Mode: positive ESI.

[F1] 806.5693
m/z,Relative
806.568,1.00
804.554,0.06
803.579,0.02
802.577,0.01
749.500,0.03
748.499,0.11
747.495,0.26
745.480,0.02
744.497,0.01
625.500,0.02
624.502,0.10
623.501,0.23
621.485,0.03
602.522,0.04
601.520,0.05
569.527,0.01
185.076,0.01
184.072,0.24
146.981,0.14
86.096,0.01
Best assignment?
Ion formula probably C44H82NNaO8P+. Class: Glycerophospholipids. tR 5.5 min.
Assigned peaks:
  86.096 C5H12N+
  146.981 C2H5NaO4P+
  747.495 C41H73NaO8P+
  806.568 precursor

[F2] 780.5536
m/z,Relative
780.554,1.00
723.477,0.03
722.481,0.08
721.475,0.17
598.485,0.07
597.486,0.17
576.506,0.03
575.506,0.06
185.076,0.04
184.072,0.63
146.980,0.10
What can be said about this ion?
Ion formula probably C42H80NNaO8P+. Class: Glycerophospholipids. tR 5.5 min.
Assigned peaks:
  721.475 C39H71NaO8P+
  780.554 precursor

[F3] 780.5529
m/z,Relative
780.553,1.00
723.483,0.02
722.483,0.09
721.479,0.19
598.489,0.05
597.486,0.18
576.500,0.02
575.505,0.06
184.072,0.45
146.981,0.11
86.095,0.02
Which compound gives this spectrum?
Ion formula probably C42H80NNaO8P+. Class: Glycerophospholipids. tR 5.5 min.
Assigned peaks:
  86.095 C5H12N+
  146.981 C2H5NaO4P+
  721.479 C39H71NaO8P+
  780.553 precursor

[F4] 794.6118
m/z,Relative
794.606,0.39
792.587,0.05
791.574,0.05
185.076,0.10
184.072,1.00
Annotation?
Likely formula C46H84NO7P ([M+H]+, ion C46H85NO7P+). Class: Glycerophospholipids. tR 5.4 min.
Assigned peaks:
  184.072 C5H15NO4P+
  794.606 precursor

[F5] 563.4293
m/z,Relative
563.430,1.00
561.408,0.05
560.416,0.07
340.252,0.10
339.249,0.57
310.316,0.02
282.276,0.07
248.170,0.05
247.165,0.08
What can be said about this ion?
Likely formula C32H60O6 ([M+Na]+, ion C32H60NaO6+). A better scan would help confirm this. tR 5.5 min.
Assigned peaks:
  247.165 C14H24NaO2+
  563.430 precursor

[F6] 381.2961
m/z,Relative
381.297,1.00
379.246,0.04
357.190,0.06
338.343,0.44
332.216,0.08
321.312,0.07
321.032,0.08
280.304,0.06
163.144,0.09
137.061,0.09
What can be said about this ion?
Composition C21H42NaO4+; not identified further. This ion alone may not settle the call. tR 5.5 min.

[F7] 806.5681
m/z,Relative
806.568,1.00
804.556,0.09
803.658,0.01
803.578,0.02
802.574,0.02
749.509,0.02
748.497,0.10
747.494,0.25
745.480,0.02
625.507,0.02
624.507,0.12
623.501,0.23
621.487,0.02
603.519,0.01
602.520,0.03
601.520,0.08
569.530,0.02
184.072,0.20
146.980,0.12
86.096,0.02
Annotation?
Ion formula probably C44H82NNaO8P+. Class: Glycerophospholipids. tR 5.4 min.
Assigned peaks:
  86.096 C5H12N+
  747.494 C41H73NaO8P+
  749.509 C41H75NaO8P+
  806.568 precursor

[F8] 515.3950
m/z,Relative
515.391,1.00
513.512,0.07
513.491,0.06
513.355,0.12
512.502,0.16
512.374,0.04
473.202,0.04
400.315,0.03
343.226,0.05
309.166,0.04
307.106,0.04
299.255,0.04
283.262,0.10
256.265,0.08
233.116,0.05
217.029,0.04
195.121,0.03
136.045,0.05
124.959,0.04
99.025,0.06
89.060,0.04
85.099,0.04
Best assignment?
By mass alone: 89.060 C4H9O2+, 85.099 C6H13+. Often a marker: 89.060 (polyethylene glycol unit); isomers are possible. tR 5.5 min.

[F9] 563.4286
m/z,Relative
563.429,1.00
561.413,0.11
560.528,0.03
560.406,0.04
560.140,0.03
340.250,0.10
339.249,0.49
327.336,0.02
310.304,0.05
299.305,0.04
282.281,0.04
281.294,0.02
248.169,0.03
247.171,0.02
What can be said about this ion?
Likely formula C32H60O6 ([M+Na]+, ion C32H60NaO6+). A better scan would help confirm this. tR 5.5 min.
Assigned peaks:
  247.171 C16H23O2+
  339.249 C18H36NaO4+
  563.429 precursor

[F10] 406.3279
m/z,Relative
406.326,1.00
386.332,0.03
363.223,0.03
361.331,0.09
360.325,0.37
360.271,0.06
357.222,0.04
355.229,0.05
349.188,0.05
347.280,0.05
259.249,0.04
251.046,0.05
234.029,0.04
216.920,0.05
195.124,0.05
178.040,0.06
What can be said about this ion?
Precursor loses CH2O2 to 360.325. Tentative formulas, best first: C20H44N3O5+ (score 0.30, explains 55%); C25H44NO3+ (score 0.12, explains 48%). tR 5.5 min.

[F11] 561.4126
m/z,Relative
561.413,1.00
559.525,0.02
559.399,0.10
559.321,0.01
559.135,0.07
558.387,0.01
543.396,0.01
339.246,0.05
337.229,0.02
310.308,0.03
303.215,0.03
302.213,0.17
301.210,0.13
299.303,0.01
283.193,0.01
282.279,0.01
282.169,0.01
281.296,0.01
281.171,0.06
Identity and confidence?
Ion formula probably C32H58NaO6+. A better scan would help confirm this. tR 5.4 min.

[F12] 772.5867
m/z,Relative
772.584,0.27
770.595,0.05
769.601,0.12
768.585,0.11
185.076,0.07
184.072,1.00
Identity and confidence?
Composition C43H83NO8P+; not identified further. Class: Glycerophospholipids. A better scan would help confirm this. tR 5.6 min.
Assigned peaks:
  184.072 C5H15NO4P+
  772.584 precursor

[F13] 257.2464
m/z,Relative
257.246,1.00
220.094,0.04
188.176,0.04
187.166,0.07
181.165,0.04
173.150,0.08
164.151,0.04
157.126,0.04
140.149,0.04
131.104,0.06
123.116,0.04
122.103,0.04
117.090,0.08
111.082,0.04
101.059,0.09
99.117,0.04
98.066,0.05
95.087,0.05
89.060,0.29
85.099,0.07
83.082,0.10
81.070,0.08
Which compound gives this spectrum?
Likely formula C16H32O2 ([M+H]+, ion C16H33O2+). tR 5.4 min.
Assigned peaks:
  81.070 C6H9+
  85.099 C6H13+
  95.087 C7H11+
  99.117 C7H15+
  101.059 C5H9O2+
  111.082 C7H11O+
  117.090 C6H13O2+
  123.116 C9H15+
  257.246 precursor
Structure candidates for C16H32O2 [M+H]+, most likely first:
  Methyl pentadecanoate, CCCCCCCCCCCCCCC(=O)OC: 0.08
  Palmitic acid, CCCCCCCCCCCCCCCC(=O)O: 0.06
  Ethyl myristate, CCCCCCCCCCCCCC(=O)OCC: 0.03
  none of these: 0.83

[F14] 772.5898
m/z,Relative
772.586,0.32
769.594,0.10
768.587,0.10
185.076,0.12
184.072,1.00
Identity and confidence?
Composition C43H83NO8P+; not identified further. Class: Glycerophospholipids. A better scan would help confirm this. tR 5.6 min.
Assigned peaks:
  184.072 C5H15NO4P+
  772.586 precursor

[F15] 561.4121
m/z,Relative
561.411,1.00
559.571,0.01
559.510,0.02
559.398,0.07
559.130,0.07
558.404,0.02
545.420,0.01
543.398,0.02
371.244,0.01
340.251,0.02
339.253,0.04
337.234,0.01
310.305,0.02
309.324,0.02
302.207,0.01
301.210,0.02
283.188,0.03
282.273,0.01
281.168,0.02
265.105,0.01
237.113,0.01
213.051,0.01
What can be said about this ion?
Ion formula probably C32H58NaO6+. A better scan would help confirm this. tR 5.4 min.

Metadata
Organism: Homo sapiens
Instrument: maXis
Preparation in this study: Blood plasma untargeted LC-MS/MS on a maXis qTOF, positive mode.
Clinical group: before antibiotics
Material: blood plasma
Time: 480 min after dosing
Method: LC-MS/MS positive mode maXis
Treatment: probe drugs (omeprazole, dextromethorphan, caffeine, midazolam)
Data set: INN - Drug Metabolism Blood
